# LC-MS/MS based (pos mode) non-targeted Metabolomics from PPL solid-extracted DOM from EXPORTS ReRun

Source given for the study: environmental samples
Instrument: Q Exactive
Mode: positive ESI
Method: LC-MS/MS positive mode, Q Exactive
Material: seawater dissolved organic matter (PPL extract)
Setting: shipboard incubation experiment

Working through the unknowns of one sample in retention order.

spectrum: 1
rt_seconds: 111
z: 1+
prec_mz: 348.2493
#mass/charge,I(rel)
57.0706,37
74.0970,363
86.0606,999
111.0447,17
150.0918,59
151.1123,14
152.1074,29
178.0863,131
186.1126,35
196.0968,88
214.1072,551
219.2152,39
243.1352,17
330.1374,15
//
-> Best ion formula, uncertain: C16H34N3O5+. Another ion of the same compound would help confirm this. Confidence 0.87.
Annotated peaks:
  178.0863: C10H12NO2+ loss of C6H22N2O3
  150.0918: C9H12NO+ loss of C7H22N2O4
  86.0606: C4H8NO+
  74.0970: C4H12N+

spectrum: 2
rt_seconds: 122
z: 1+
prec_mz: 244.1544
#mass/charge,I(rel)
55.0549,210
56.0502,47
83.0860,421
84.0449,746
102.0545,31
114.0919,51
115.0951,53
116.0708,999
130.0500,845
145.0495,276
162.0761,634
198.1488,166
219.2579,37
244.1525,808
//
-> Mass differences fit CH2O2 to 198.1488. Fragments with one fitting formula: 130.0500 C5H8NO3+, 116.0708 C5H10NO2+, 114.0919 C6H12NO+, 84.0449 C4H6NO+, 83.0860 C6H11+. Possible markers: 84.0449 (glutamate or glutamine fragment).

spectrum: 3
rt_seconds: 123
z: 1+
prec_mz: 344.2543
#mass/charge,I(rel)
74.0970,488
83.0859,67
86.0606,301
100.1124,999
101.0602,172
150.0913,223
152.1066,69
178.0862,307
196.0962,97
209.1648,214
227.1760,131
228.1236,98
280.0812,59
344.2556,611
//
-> Likely formula C17H33N3O4 ([M+H]+, ion C17H34N3O4+). Confidence 0.86.
Annotated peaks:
  344.2556: C17H34N3O4+ precursor
  228.1236: C11H18NO4+ loss of C6H16N2
  227.1760: C12H23N2O2+ loss of C5H11NO2
  209.1648: C12H21N2O+ loss of C5H13NO3
  178.0862: C10H12NO2+ loss of C7H22N2O2
  152.1066: C9H14NO+ loss of C8H20N2O3
  150.0913: C9H12NO+ loss of C8H22N2O3
  101.0602: C5H9O2+
  100.1124: C6H14N+
  86.0606: C4H8NO+
  83.0859: C6H11+
  74.0970: C4H12N+

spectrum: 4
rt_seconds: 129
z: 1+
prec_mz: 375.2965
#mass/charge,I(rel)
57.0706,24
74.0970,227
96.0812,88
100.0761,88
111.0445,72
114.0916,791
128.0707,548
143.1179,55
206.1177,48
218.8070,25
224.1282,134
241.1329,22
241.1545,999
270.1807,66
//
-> Best ion formula, uncertain: C18H39N4O4+. Another ion of the same compound would help confirm this. Confidence 0.88.
Annotated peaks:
  206.1177: C12H16NO2+ loss of C6H23N3O2
  143.1179: C7H15N2O+
  128.0707: C6H10NO2+
  114.0916: C6H12NO+
  111.0445: C6H7O2+
  100.0761: C5H10NO+
  96.0812: C6H10N+
  74.0970: C4H12N+

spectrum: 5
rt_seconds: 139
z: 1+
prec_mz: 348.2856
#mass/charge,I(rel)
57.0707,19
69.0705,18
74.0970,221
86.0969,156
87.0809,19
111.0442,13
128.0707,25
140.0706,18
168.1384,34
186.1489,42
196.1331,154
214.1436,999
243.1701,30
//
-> Fragments with one fitting formula: 86.0969 C5H12N+, 74.0970 C4H12N+. Possible markers: 86.0969 (leucine or isoleucine immonium).

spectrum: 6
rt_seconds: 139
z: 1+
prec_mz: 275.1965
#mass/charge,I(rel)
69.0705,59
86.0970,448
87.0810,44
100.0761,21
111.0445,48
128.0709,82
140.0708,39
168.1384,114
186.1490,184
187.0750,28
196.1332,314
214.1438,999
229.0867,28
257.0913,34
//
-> Likely formula C13H26N2O4 ([M+H]+, ion C13H27N2O4+). Confidence 0.78.
Annotated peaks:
  214.1438: C11H20NO3+ loss of C2H7NO
  196.1332: C11H18NO2+ loss of C2H9NO2
  186.1490: C10H20NO2+ loss of C3H7NO2
  168.1384: C10H18NO+ loss of C3H9NO3
  128.0709: C6H10NO2+ loss of C7H17NO2
  111.0445: C6H7O2+ loss of C7H20N2O2
  87.0810: C5H11O+ loss of C8H16N2O3
  86.0970: C5H12N+ loss of C8H15NO4
  69.0705: C5H9+

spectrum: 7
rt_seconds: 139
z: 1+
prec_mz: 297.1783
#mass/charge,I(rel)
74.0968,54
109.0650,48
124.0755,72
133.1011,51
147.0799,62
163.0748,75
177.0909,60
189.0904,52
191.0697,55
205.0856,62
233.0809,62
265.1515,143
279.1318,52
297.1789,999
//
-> Likely formula C13H26N2O4 ([M+Na]+, ion C13H26N2NaO4+). Another ion of the same compound would help confirm this. Confidence 0.73.
Annotated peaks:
  297.1789: C13H26N2NaO4+ precursor
  177.0909: C11H13O2+ loss of C2H13N2NaO2
  163.0748: C10H11O2+ loss of C3H15N2NaO2
  147.0799: C10H11O+ loss of C3H15N2NaO3
  133.1011: C10H13+ loss of C3H13N2NaO4
  124.0755: C7H10NO+ loss of C6H16NNaO3
  109.0650: C7H9O+ loss of C6H17N2NaO3
  74.0968: C4H12N+

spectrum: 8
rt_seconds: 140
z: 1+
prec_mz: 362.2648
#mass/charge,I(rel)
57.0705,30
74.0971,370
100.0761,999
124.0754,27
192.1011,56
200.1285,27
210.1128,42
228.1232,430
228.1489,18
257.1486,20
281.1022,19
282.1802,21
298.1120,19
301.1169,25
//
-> Best ion formula, uncertain: C17H36N3O5+. Another ion of the same compound would help confirm this. Confidence 0.72.
Annotated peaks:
  100.0761: C5H10NO+
  74.0971: C4H12N+

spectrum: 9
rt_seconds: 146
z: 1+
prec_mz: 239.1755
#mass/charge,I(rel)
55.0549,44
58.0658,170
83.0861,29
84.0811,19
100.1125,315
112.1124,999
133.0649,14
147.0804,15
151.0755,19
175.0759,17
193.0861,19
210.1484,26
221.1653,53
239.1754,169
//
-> Likely formula C13H22N2O2 ([M+H]+, ion C13H23N2O2+). Confidence 0.86.
Annotated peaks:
  239.1754: C13H23N2O2+ precursor
  221.1653: C13H21N2O+ loss of H2O
  112.1124: C7H14N+ loss of C6H9NO2
  100.1125: C6H14N+ loss of C7H9NO2
  58.0658: C3H8N+ loss of C10H15NO2
  55.0549: C4H7+ loss of C9H16N2O2

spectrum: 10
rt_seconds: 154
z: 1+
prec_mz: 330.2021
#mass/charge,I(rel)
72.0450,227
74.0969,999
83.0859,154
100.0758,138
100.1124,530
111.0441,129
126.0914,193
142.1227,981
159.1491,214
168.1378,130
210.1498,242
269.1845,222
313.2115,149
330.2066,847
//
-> Fragments with one fitting formula: 142.1227 C8H16NO+, 126.0914 C7H12NO+, 111.0441 C6H7O2+, 100.1124 C6H14N+, 100.0758 C5H10NO+, 83.0859 C6H11+, 74.0969 C4H12N+, 72.0450 C3H6NO+. Tentative formulas, best first: C15H28N3O5+ (64% of fragment height).

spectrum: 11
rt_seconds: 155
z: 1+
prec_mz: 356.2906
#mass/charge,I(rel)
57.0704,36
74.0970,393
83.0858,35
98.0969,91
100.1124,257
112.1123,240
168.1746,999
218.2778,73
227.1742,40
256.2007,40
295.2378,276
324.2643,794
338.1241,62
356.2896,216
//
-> Likely formula C19H37N3O3 ([M+H]+, ion C19H38N3O3+). Confidence 0.87.
Annotated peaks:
  356.2896: C19H38N3O3+ precursor
  295.2378: C17H31N2O2+ loss of C2H7NO
  168.1746: C11H22N+ loss of C8H16N2O3
  112.1123: C7H14N+
  100.1124: C6H14N+
  98.0969: C6H12N+
  74.0970: C4H12N+

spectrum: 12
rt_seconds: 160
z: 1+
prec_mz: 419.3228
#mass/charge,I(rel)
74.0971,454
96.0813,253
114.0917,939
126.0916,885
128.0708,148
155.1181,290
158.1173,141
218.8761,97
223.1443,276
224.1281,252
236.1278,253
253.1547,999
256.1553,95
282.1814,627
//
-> Fragments with one fitting formula: 155.1181 C8H15N2O+, 128.0708 C6H10NO2+, 126.0916 C7H12NO+, 114.0917 C6H12NO+, 96.0813 C6H10N+, 74.0971 C4H12N+.

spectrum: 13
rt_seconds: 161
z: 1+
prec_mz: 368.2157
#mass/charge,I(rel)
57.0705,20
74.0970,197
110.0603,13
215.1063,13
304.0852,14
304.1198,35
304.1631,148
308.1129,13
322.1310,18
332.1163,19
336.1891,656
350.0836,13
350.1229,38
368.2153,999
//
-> Best ion formula, uncertain: C16H31N3NaO5+. Another ion of the same compound would help confirm this.

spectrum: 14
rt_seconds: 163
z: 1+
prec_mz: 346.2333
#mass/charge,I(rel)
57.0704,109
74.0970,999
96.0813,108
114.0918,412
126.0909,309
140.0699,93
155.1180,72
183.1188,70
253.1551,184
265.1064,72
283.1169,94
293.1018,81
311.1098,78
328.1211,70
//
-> Fragments with one fitting formula: 155.1180 C8H15N2O+, 114.0918 C6H12NO+, 96.0813 C6H10N+, 74.0970 C4H12N+, 57.0704 C4H9+.

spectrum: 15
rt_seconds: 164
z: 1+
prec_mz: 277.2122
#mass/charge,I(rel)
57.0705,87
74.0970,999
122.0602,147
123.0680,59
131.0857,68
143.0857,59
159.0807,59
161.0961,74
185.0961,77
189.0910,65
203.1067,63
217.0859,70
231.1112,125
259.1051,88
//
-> Fragments with one fitting formula: 74.0970 C4H12N+, 57.0705 C4H9+. Tentative formulas, best first: C13H29N2O4+ (44% of fragment height).

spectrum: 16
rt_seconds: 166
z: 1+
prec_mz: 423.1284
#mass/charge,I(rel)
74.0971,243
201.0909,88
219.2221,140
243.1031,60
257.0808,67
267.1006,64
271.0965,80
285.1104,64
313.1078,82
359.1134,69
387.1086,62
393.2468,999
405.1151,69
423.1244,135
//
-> Best ion formula, uncertain: C20H23O10+. Some main peaks are unassigned, so the spectrum may be mixed.

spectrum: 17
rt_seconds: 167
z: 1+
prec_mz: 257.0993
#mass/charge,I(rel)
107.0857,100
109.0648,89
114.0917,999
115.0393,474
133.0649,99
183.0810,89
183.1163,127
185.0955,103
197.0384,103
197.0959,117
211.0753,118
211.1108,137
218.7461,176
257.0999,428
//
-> Fragments with one fitting formula: 133.0649 C9H9O+, 115.0393 C5H7O3+, 114.0917 C6H12NO+, 107.0857 C8H11+.

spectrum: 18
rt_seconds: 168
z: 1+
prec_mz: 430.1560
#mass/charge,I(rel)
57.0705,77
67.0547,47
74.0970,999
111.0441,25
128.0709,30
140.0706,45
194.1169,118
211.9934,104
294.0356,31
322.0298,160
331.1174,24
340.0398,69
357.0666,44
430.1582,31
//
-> Fragments with one fitting formula: 74.0970 C4H12N+, 57.0705 C4H9+.

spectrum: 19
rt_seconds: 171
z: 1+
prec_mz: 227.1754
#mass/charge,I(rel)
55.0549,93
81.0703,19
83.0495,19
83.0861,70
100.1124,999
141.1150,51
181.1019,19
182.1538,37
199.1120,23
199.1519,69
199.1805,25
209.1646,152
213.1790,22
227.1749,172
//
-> Likely formula C12H22N2O2 ([M+H]+, ion C12H23N2O2+). Confidence 0.80.
Candidates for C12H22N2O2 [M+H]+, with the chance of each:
  1,8-diazacyclotetradecane-2,7-dione, O=C1CCCCC(=O)NCCCCCCN1, p=39%
  something else, p=61%
Annotated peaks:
  227.1749: C12H23N2O2+ precursor
  209.1646: C12H21N2O+ loss of H2O
  100.1124: C6H14N+ loss of C6H9NO2
  83.0861: C6H11+ loss of C6H12N2O2
  55.0549: C4H7+ loss of C8H16N2O2

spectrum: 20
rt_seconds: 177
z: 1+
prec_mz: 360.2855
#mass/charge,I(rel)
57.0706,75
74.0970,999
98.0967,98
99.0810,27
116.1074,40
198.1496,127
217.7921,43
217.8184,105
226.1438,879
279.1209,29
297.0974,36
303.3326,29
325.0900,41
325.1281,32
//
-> Fragments with one fitting formula: 98.0967 C6H12N+, 74.0970 C4H12N+. Tentative formulas, best first: C18H38N3O4+ (42% of fragment height).

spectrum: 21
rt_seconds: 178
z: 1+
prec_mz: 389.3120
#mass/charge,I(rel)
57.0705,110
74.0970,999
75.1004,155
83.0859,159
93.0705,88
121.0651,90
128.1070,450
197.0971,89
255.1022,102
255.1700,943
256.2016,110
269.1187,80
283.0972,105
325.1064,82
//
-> Best ion formula, uncertain: C19H41N4O4+. Another ion of the same compound would help confirm this. Confidence 0.89.
Annotated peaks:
  256.2016: C13H26N3O2+ loss of C6H15NO2
  197.0971: C14H13O+ loss of C5H28N4O3
  128.1070: C7H14NO+
  121.0651: C8H9O+
  93.0705: C7H9+
  83.0859: C6H11+
  74.0970: C4H12N+
  57.0705: C4H9+

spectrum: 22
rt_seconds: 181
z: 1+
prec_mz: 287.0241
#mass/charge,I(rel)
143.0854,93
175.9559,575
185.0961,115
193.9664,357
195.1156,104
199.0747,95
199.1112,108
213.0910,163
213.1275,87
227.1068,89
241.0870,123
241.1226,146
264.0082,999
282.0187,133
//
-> No confident match or formula.

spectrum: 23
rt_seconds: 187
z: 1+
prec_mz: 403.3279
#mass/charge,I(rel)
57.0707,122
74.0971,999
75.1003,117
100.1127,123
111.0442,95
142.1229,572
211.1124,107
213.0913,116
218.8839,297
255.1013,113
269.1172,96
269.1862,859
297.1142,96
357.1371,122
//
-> Fragments with one fitting formula: 142.1229 C8H16NO+, 111.0442 C6H7O2+, 100.1127 C6H14N+, 74.0971 C4H12N+.

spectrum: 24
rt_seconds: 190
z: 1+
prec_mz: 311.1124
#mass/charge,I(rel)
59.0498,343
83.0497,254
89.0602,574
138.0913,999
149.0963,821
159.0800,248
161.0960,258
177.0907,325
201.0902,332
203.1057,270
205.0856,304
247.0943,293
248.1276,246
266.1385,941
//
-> Likely formula C15H18O7 ([M+H]+, ion C15H19O7+). Confidence 0.98.
Annotated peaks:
  205.0856: C12H13O3+ loss of C3H6O4
  177.0907: C11H13O2+ loss of C4H6O5
  161.0960: C11H13O+ loss of C4H6O6
  159.0800: C11H11O+ loss of C4H8O6
  149.0963: C10H13O+ loss of C5H6O6
  89.0602: C4H9O2+
  83.0497: C5H7O+
  59.0498: C3H7O+

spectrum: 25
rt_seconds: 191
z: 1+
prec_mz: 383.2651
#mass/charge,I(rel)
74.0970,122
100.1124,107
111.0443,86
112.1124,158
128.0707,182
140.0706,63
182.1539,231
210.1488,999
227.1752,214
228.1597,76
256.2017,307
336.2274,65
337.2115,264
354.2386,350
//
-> Likely formula C19H34N4O4 ([M+H]+, ion C19H35N4O4+). Confidence 0.86.
Annotated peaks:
  354.2386: C18H32N3O4+ loss of CH3N
  256.2017: C13H26N3O2+ loss of C6H9NO2
  228.1597: C12H22NO3+ loss of C7H13N3O
  227.1752: C12H23N2O2+ loss of C7H12N2O2
  210.1488: C12H20NO2+ loss of C7H15N3O2
  182.1539: C11H20NO+
  140.0706: C7H10NO2+
  128.0707: C6H10NO2+
  112.1124: C7H14N+
  111.0443: C6H7O2+
  100.1124: C6H14N+
  74.0970: C4H12N+

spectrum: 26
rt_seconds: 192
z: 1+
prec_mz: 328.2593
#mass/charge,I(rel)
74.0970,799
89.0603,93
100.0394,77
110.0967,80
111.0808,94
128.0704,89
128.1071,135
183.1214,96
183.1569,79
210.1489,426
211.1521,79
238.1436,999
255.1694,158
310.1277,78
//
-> Fragments with one fitting formula: 128.1071 C7H14NO+, 111.0808 C7H11O+, 110.0967 C7H12N+, 100.0394 C4H6NO2+, 89.0603 C4H9O2+, 74.0970 C4H12N+.

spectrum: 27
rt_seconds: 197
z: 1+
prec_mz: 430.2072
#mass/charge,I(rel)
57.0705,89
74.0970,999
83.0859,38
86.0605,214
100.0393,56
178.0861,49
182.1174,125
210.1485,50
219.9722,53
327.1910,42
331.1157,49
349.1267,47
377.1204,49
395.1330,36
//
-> Fragments with one fitting formula: 100.0393 C4H6NO2+, 86.0605 C4H8NO+, 74.0970 C4H12N+.

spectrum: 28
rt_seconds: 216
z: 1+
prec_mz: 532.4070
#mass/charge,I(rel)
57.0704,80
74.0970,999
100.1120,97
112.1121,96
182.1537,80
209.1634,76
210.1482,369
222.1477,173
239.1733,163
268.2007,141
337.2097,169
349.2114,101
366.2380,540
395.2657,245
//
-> Fragments with one fitting formula: 112.1121 C7H14N+, 100.1120 C6H14N+, 74.0970 C4H12N+, 57.0704 C4H9+.

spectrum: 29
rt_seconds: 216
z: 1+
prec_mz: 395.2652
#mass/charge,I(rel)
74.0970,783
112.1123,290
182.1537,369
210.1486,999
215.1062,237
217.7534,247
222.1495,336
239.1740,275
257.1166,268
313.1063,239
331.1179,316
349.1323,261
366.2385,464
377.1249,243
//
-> Best ion formula, uncertain: C20H35N4O4+. This scan alone may not settle the call. Confidence 0.79.
Annotated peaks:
  222.1495: C13H20NO2+ loss of C7H15N3O2
  215.1062: C12H13N3O+•
  210.1486: C12H20NO2+ loss of C8H15N3O2
  182.1537: C11H20NO+
  112.1123: C7H14N+
  74.0970: C4H12N+
